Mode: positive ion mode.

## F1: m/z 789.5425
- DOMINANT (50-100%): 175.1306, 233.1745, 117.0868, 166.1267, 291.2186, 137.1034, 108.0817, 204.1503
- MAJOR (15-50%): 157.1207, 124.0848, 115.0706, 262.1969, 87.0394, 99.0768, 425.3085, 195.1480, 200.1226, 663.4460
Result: Tentative composition C46H78O8P+. Another ion of the same compound would help confirm this. Much of the strong signal is not assigned to this ion. It comes off at 6.4 min.

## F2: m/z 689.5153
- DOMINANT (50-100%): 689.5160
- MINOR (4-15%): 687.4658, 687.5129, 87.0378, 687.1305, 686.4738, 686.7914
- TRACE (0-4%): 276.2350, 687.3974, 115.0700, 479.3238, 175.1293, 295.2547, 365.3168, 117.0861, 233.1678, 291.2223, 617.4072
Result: Tentative composition C36H74NaO10+. Another ion of the same compound would help confirm this. It comes off at 6.0 min.

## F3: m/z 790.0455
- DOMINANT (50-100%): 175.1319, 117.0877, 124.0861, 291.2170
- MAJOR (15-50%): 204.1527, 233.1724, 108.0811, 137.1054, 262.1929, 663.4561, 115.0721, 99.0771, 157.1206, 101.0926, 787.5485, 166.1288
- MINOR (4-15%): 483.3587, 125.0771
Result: Fragments with one fitting formula: 108.0811 C7H10N+. No confident formula. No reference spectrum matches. It comes off at 6.4 min.

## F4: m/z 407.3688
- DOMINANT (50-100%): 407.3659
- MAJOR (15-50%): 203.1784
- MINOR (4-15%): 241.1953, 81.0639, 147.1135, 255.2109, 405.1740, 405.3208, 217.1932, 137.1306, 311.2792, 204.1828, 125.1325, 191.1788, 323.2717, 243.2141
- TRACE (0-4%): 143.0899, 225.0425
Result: The ion is C30H47+. A better scan would help confirm this. Estimated probability 0.97. It comes off at 6.4 min.
Annotated peaks: 407.3659 = C30H47+ (precursor); 323.2717 = C24H35+ (C6H12 lost); 255.2109 = C19H27+; 241.1953 = C18H25+; 217.1932 = C16H25+; 203.1784 = C15H23+; 191.1788 = C14H23+; 137.1306 = C10H17+; 125.1325 = C9H17+

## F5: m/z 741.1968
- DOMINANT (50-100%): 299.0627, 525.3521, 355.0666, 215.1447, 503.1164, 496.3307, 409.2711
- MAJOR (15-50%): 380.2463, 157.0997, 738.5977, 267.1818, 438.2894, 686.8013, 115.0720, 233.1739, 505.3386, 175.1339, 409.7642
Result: Likely siloxane background ion. A better scan would help confirm this. Estimated probability 0.92. It comes off at 6.4 min.

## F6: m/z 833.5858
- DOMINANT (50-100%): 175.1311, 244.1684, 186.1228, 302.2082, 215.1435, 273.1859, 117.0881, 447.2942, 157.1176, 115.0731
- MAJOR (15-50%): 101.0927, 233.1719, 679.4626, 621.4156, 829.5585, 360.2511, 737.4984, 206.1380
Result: Tentatively the lipid PC 40:7 (C48H82NO8P, [M+H]+). The selected precursor is its M+1 isotope peak. Estimated probability 0.52. It comes off at 6.5 min.

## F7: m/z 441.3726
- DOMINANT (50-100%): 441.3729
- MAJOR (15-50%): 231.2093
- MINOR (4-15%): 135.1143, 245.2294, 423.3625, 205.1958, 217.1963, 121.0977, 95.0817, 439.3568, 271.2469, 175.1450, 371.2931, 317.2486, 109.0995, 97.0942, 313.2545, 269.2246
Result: The ion is C30H49O2+. It comes off at 6.1 min.

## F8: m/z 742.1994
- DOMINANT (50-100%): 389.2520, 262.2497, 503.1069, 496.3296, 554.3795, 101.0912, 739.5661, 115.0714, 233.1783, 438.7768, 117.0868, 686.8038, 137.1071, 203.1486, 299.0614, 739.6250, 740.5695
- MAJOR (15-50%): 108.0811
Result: Likely siloxane background ion. A better scan would help confirm this. Estimated probability 0.93. It comes off at 6.5 min.

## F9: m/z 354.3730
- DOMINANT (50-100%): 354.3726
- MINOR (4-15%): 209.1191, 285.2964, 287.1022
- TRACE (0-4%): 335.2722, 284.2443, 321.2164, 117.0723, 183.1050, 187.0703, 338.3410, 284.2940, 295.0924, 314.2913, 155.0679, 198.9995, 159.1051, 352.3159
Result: Tentative composition C23H48NO+. A better scan would help confirm this. It comes off at 6.2 min.

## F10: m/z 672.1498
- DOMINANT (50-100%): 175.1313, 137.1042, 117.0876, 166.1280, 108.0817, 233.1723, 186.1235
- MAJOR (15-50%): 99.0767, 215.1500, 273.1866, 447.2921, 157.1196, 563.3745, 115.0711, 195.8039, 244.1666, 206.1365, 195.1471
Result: Fragments with one fitting formula: 108.0817 C7H10N+. No confident formula. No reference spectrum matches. It comes off at 6.2 min.

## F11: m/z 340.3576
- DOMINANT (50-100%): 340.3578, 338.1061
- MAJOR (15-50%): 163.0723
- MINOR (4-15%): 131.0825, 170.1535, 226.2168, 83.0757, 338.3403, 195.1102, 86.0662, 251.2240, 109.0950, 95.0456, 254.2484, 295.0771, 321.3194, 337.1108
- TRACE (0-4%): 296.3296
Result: Tentative composition C22H46NO+. A better scan would help confirm this. It comes off at 6.3 min.

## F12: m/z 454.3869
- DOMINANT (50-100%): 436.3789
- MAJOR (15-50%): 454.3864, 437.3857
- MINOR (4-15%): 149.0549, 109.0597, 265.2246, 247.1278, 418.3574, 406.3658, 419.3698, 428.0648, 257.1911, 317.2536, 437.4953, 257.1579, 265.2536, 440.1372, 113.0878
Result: Tentative composition C27H52NO4+. Estimated probability 0.57. It comes off at 6.1 min.
Annotated peaks: 454.3864 = C27H52NO4+ (precursor); 436.3789 = C27H50NO3+ (H2O lost); 406.3658 = C26H48NO2+ (CH4O2 lost); 265.2536 = C18H33O+

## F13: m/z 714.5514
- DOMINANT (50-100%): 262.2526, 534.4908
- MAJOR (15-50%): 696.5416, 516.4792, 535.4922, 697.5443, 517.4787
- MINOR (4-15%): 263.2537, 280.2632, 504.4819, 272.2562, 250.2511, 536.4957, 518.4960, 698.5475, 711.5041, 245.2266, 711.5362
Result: Tentatively the lipid HexCer 34:2;O3 (C40H75NO9, [M+H]+). Estimated probability 0.51. It comes off at 6.1 min.
Annotated peaks: 696.5416 = C40H74NO8+ (H2O lost); 534.4908 = C34H64NO3+; 518.4960 = C34H64NO2+; 516.4792 = C34H62NO2+; 280.2632 = C18H34NO+; 272.2562 = C16H34NO2+; 262.2526 = C18H32N+; 250.2511 = C17H32N+; 245.2266 = C18H29+

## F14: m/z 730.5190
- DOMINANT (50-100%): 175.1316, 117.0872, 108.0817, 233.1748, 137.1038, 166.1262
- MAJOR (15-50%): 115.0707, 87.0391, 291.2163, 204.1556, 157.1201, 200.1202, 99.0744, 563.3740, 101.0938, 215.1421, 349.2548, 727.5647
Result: Tentative composition C41H74NNaO6P+. Another ion of the same compound would help confirm this. It comes off at 6.1 min.

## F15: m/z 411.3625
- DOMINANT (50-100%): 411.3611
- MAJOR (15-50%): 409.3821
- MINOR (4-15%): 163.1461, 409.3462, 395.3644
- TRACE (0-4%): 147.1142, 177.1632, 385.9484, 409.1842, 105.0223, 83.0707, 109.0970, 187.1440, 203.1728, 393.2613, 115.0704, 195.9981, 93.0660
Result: Tentative composition C29H47O+. A better scan would help confirm this. It comes off at 6.6 min.

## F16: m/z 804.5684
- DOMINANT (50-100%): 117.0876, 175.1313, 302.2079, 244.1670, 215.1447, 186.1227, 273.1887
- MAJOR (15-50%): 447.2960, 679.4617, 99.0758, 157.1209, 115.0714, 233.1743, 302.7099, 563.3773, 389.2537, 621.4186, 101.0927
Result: Tentative composition C45H79N3O7P+. Another ion of the same compound would help confirm this. Estimated probability 0.53. It comes off at 6.4 min.
Annotated peaks: 679.4617 = C39H68O7P+; 621.4186 = C36H62O6P+; 563.3773 = C28H56N2O7P+; 186.1227 = C8H16N3O2+; 175.1313 = C9H19O3+; 157.1209 = C9H17O2+

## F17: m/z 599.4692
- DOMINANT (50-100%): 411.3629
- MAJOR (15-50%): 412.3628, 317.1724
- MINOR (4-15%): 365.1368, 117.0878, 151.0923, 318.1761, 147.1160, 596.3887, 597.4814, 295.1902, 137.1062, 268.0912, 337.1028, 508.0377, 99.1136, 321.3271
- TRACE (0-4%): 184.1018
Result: Tentative composition C38H63O5+. A better scan would help confirm this. Estimated probability 0.72. It comes off at 6.6 min.
Annotated peaks: 411.3629 = C29H47O+; 317.1724 = C19H25O4+; 295.1902 = C17H27O4+; 147.1160 = C11H15+
Possible structures for C38H62O5 [M+H]+ (probability): CCC(CCC(C)C1CCC2C3C(=O)C=C4CC(OC(=O)CCCCCCCC(=O)O)CCC4(C)C3CCC12C)C(C)C (in silico) (0.10); other (0.90)

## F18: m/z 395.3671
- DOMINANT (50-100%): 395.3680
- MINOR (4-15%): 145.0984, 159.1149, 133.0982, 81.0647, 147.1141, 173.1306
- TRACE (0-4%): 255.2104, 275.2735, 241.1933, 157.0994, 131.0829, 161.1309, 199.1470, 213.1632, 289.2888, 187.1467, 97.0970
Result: Tentative composition C29H47+. Likely class: Steroids and steroid derivatives. Estimated probability 0.88. It comes off at 6.0 min.
Annotated peaks: 395.3680 = C29H47+ (precursor); 289.2888 = C21H37+; 275.2735 = C20H35+; 255.2104 = C19H27+; 241.1933 = C18H25+; 213.1632 = C16H21+; 199.1470 = C15H19+; 187.1467 = C14H19+; 173.1306 = C13H17+; 161.1309 = C12H17+; 159.1149 = C12H15+; 157.0994 = C12H13+
Possible structures (probability): Ikshusterol, CCC(CCC(C)C1CCC2C3C(O)C=C4CC(O)CCC4(C)C3CCC12C)C(C)C as [M+H-2H2O]+ (0.19); Stigmast-4-ene-3,6-diol, CCC(CCC(C)C1CCC2C3CC(O)C4=CC(O)CCC4(C)C3CCC12C)C(C)C as [M+H-2H2O]+ (0.04); CCC(CCC(C)C1CCC2C3C=CC4=CC=CCC4(C)C3CCC12C)C(C)C as [M+H]+ (0.04); other (0.73)

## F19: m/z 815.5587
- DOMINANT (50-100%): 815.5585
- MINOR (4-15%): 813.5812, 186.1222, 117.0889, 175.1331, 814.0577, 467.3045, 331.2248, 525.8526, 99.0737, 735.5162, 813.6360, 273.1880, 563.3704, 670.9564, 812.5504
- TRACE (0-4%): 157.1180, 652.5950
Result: Tentative composition C46H81NaO8P+. Another ion of the same compound would help confirm this. It comes off at 6.3 min.

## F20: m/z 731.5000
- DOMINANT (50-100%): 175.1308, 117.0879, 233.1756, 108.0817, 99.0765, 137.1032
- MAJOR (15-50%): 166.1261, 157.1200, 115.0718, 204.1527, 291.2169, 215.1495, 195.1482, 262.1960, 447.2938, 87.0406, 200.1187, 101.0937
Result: Tentative composition C41H73NaO7P+. Another ion of the same compound would help confirm this. It comes off at 6.1 min.

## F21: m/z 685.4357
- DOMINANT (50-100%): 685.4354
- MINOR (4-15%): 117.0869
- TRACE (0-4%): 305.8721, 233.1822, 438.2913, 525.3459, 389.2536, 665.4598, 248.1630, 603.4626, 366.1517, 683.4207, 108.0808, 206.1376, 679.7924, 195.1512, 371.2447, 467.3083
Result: The ion is C42H63NaO4P+. Another ion of the same compound would help confirm this. It comes off at 6.4 min.

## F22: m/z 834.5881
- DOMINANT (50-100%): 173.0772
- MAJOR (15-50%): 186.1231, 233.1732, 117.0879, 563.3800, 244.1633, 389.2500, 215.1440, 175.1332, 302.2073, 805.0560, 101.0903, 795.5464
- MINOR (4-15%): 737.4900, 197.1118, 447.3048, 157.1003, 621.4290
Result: Tentative composition C48H83NO8P+. The selected precursor is its M+2 isotope peak. Estimated probability 0.56. It comes off at 6.4 min.

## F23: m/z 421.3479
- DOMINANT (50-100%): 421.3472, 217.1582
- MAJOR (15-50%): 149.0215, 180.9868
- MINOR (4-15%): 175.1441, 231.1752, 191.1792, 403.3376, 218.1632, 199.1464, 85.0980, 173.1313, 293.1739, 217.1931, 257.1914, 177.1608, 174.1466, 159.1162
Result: Tentative composition C30H45O+. Estimated probability 0.57. It comes off at 6.2 min.
Annotated peaks: 421.3472 = C30H45O+ (precursor); 403.3376 = C30H43+ (H2O lost); 257.1914 = C18H25O+; 231.1752 = C16H23O+; 217.1931 = C16H25+; 217.1582 = C15H21O+; 199.1464 = C15H19+; 191.1792 = C14H23+; 173.1313 = C13H17+; 159.1162 = C12H15+
Possible structures for C30H46O2 [M+H-H2O]+ (probability): CC(C)C1C(O)CC2(C)CCC3(C)C(=CCC4C5(C)C=CC(=O)C(C)(C)C5CCC43C)C12 (0.14); other (0.86)

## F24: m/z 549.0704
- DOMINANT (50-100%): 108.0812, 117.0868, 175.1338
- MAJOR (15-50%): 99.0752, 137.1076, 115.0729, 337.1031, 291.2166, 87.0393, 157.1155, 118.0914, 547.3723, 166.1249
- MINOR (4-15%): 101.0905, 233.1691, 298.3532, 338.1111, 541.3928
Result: Fragments with one fitting formula: 137.1076 C8H13N2+, 108.0812 C7H10N+. No confident formula. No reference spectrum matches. It comes off at 6.6 min.

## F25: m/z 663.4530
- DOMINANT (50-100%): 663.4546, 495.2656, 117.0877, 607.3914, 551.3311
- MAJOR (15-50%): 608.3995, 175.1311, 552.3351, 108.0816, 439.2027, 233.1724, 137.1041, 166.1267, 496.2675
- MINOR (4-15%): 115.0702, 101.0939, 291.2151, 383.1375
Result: [M+H]+ of C42H63O4P; best candidate, uncertain: Tris(2,4-di-tert-butylphenyl)phosphate, CC(C)(C)c1ccc(OP(=O)(Oc2ccc(C(C)(C)C)cc2C(C)(C)C)Oc2ccc(C(C)(C)C)cc2C(C)(C)C)c(C(C)(C)C)c1. Estimated probability 0.60. It comes off at 6.4 min.
Annotated peaks: 663.4546 = C42H64O4P+ (precursor); 607.3914 = C38H56O4P+ (C4H8 lost); 551.3311 = C34H48O4P+; 495.2656 = C30H40O4P+; 439.2027 = C26H32O4P+; 383.1375 = C22H24O4P+
Possible structures for C42H63O4P [M+H]+ (probability): Tris(2,4-di-tert-butylphenyl)phosphate, CC(C)(C)c1ccc(OP(=O)(Oc2ccc(C(C)(C)C)cc2C(C)(C)C)Oc2ccc(C(C)(C)C)cc2C(C)(C)C)c(C(C)(C)C)c1 (0.60); tris(2,6-ditert-butylphenyl) phosphate, CC(C)(C)c1cccc(C(C)(C)C)c1OP(=O)(Oc1c(C(C)(C)C)cccc1C(C)(C)C)Oc1c(C(C)(C)C)cccc1C(C)(C)C (0.06); other (0.34)

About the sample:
Species: Homo sapiens
Instrument: maXis
This injection: material: skin; clinical group: healthy
Study: DrugMetabolism
